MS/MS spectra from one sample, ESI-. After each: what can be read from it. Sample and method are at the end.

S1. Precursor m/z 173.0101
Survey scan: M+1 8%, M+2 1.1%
91.9906:999 71.0141:879[C3H3O2-] 143.0001:596 173.0100:540[C6H5O6- (precursor)] 96.9943:493 124.9900:363 99.0098:355[C4H3O3- loss of C2H2O3] 55.0189:303[C3H3O-] 56.0027:219
Result: [M-H]- of C6H6O6; a weak lead is Dehydroascorbic acid, O=C1OC(C(O)CO)C(=O)C1=O or something close to it. (p = 0.52). It comes off at 250 s. CE 53.
Chance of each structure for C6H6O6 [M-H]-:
Dehydroascorbic acid, O=C1OC(C(O)CO)C(=O)C1=O (0.23)
other (0.77)

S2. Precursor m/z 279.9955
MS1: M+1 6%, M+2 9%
79.9578:999 91.9901:586 120.0471:467 279.9962:282[C8H10NO6S2- (precursor)] 92.0513:279[C6H6N-] 200.0033:249[C7H6NO4S- loss of CH4O2S] 123.9567:141 91.0957:133 180.1110:129 121.0646:125
Result: Ion formula probably C8H10NO6S2-. (p = 0.84). It comes off at 270 s. CE 53.

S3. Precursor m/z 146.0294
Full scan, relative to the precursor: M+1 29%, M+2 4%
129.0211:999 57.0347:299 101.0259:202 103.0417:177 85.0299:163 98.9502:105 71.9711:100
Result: Low-mass fragments fit 85.0299 C4H5O2-, 57.0347 C3H5O-. No formula scored well. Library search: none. It comes off at 289 s. CE 53.

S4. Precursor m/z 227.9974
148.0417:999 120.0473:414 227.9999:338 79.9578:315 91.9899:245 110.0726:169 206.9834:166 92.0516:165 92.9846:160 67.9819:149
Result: Precursor loses SO3 to 148.0417. No formula scored well. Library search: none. It comes off at 296 s. CE 53.

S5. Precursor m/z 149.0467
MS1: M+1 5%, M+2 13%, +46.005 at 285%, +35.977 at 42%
59.0139:999[C2H3O2- loss of C3H6O3] 91.9881:592 91.9946:433 71.0141:323[C3H3O2- loss of C2H6O3] 94.9873:163
Result: Ion formula probably C5H9O5-. (p = 0.81). It comes off at 305 s. CE 53.

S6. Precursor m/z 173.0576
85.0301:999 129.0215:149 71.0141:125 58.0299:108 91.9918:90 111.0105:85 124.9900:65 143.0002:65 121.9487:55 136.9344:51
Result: Low-mass fragments fit 85.0301 C4H5O2-, 71.0141 C3H3O2-, 58.0299 C2H4NO-. No formula scored well. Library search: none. The spectrum may be mixed. It comes off at 316 s. CE 53.

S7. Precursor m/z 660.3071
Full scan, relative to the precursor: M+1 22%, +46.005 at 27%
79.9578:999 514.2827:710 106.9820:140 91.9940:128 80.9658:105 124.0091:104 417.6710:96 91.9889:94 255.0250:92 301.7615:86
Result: Candidate ion formulas, none certain: C38H44F2N3O3S- (score 0.28, explains 56%); C35H45F3N3O4S- (score 0.18, explains 56%). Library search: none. It comes off at 328 s. CE 53.

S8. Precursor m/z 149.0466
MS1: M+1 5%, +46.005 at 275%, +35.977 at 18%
59.0138:999[C2H3O2- loss of C3H6O3] 71.0140:424[C3H3O2- loss of C2H6O3] 91.9917:298 118.0831:280
Result: Ion formula probably C5H9O5-. (p = 0.70). It comes off at 331 s. CE 53.

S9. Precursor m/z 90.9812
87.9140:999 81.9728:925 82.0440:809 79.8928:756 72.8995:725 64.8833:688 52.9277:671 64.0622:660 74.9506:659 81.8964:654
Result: Reads as inorganic or metal-containing ion. (p = 0.65) The spectrum may be mixed. It comes off at 335 s. CE 53.

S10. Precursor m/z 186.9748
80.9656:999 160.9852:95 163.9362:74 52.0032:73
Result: Reads as inorganic or metal-containing ion. (p = 0.65). It comes off at 354 s. CE 53.

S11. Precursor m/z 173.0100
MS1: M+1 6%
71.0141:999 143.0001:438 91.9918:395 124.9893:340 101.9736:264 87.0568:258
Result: C6H5O6-; most likely C6H6O6 as [M-H]-. No structure assigned. It comes off at 367 s. CE 53.

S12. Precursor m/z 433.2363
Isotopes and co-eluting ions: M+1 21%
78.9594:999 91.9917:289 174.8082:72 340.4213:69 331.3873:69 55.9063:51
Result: Candidate ion formulas, none certain: C21H38O7P- (score 0.43, explains 39%). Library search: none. It comes off at 381 s. CE 53.

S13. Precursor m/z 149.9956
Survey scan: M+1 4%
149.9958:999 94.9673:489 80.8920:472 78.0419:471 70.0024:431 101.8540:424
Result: Reads as inorganic or metal-containing ion. (p = 0.65). It comes off at 406 s. CE 53.

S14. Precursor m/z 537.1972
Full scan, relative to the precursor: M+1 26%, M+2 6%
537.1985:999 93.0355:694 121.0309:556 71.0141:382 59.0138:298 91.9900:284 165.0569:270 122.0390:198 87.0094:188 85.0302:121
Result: Low-mass fragments fit 71.0141 C3H3O2-, 59.0138 C2H3O2-. No formula scored well. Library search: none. It comes off at 426 s. CE 53.

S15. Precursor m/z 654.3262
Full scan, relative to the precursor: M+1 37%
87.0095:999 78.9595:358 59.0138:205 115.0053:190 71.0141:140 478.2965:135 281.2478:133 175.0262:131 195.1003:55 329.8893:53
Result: Low-mass fragments fit 71.0141 C3H3O2-, 59.0138 C2H3O2-. No formula scored well. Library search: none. It comes off at 469 s. CE 53.

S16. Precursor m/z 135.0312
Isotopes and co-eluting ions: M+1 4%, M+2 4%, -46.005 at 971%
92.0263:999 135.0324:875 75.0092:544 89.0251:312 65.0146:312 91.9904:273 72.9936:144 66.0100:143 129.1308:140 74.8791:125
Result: Ion formula probably C5H3N4O-. The call may need more than this one scan. It comes off at 478 s. CE 53.

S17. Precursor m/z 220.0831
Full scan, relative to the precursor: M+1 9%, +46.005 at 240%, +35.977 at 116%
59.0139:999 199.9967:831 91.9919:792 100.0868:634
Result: Ion formula probably C8H14NO6-. This ion alone may not settle the call. Some main peaks are unassigned, so the spectrum may be mixed. It comes off at 482 s. CE 53.

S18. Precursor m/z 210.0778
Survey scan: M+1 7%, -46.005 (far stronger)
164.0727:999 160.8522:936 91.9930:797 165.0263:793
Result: Ion formula probably C10H12NO4-. This ion alone may not settle the call. Some main peaks are unassigned, so the spectrum may be mixed. It comes off at 502 s. CE 53.

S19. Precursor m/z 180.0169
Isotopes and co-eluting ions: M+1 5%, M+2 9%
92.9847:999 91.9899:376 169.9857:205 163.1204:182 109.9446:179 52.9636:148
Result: Reads as inorganic or metal-containing ion. (p = 0.65). It comes off at 505 s. CE 53.

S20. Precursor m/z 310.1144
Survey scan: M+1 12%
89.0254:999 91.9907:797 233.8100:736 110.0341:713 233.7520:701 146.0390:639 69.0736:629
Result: Ion formula probably C11H20NO9-. Some main peaks are unassigned, so the spectrum may be mixed. It comes off at 521 s. CE 53.

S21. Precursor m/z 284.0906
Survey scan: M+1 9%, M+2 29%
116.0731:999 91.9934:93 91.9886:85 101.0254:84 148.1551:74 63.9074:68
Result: Ion formula probably C10H19ClNO6-. This ion alone may not settle the call. It comes off at 544 s. CE 53.

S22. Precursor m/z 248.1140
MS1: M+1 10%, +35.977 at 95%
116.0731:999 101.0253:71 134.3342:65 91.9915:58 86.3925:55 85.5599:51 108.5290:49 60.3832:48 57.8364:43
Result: C10H18NO6-; most likely C10H19NO6 as [M-H]-. No structure assigned. It comes off at 547 s. CE 53.

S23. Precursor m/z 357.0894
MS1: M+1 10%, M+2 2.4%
78.9594:999[O3P- metaphosphate] 96.9706:89[H2O4P- dihydrogen phosphate] 357.0906:56[C11H22N2O7PS- (precursor)]
Result: Likely Phosphopantetheine, CC(C)(COP(=O)(O)O)C(O)C(=O)NCCC(=O)NCCS (C11H23N2O7PS, [M-H]-). (p = 0.79). It comes off at 550 s. CE 53.
Chance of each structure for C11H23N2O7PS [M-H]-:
Phosphopantetheine, CC(C)(COP(=O)(O)O)C(O)C(=O)NCCC(=O)NCCS (0.79)
other (0.21)

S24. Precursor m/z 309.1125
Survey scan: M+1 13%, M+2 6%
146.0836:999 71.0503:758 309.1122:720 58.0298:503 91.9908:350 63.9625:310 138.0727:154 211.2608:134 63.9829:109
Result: Low-mass fragments fit 71.0503 C4H7O-, 58.0298 C2H4NO-. No formula scored well. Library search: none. It comes off at 554 s. CE 53.

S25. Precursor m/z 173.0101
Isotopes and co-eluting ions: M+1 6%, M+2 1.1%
71.0140:999[C3H3O2-] 124.9896:476 96.9938:469[C4HO3- loss of C2H4O3] 99.0097:276[C4H3O3- loss of C2H2O3] 142.9999:250 55.0189:211[C3H3O-] 68.9984:166[C3HO2-] 53.0031:159[C3HO-] 173.0107:149[C6H5O6- (precursor)] 117.9948:142
Result: [M-H]- of C6H6O6; a weak lead is Dehydroascorbic acid, O=C1OC(C(O)CO)C(=O)C1=O or something close to it. (p = 0.51). It comes off at 556 s. CE 53.
Chance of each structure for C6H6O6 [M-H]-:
Dehydroascorbic acid, O=C1OC(C(O)CO)C(=O)C1=O (0.16)
other (0.84)

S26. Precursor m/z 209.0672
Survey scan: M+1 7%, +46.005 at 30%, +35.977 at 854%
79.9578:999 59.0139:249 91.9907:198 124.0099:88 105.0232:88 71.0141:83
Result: Ion formula probably C7H13O7-. A better scan would help confirm this. Some main peaks are unassigned, so the spectrum may be mixed. It comes off at 566 s. CE 53.

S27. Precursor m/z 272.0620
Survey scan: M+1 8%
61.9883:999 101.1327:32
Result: Candidate ion formulas, none certain: C7H14NO10- (score 0.83, explains 51%). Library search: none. It comes off at 566 s. CE 53.

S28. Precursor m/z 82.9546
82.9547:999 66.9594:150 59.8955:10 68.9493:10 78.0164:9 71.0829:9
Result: Reads as inorganic or metal-containing ion. (p = 0.65) The spectrum may be mixed. It comes off at 576 s. CE 53.

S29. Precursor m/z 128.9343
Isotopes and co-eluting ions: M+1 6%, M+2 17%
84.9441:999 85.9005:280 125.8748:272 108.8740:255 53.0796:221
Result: Reads as inorganic or metal-containing ion. (p = 0.65). It comes off at 576 s. CE 53.

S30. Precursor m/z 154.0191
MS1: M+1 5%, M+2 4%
80.9656:999[HO3S- loss of C3H7NO] 79.9578:259 91.9888:54 154.0194:53[C3H8NO4S- (precursor)] 91.9936:49 127.0486:32
Result: Ion formula probably C3H8NO4S-. (p = 0.51). It comes off at 579 s. CE 53.

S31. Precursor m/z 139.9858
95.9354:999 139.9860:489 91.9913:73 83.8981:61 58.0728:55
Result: Reads as inorganic or metal-containing ion. (p = 0.65). It comes off at 579 s. CE 53.

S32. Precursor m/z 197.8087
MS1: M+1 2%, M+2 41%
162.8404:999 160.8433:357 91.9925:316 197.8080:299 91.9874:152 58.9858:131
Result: Reads as inorganic or metal-containing ion. (p = 0.65). It comes off at 585 s. CE 53.

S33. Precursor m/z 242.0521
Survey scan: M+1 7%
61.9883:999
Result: Precursor loses C6H12O6 to 61.9883. Candidate ion formulas, none certain: C6H12NO9- (score 0.48, explains 53%). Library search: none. It comes off at 591 s. CE 53.

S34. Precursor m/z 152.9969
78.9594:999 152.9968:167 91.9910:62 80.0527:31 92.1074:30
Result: Reads as inorganic or metal-containing ion. (p = 0.65). It comes off at 614 s. CE 53.

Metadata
Organism: Mus musculus
Acquired on: Thermo Q Exactive Orbitrap
Treatment: vehicle (saline)
Time: 4 h after injection
Material: duodenum intestinal content
This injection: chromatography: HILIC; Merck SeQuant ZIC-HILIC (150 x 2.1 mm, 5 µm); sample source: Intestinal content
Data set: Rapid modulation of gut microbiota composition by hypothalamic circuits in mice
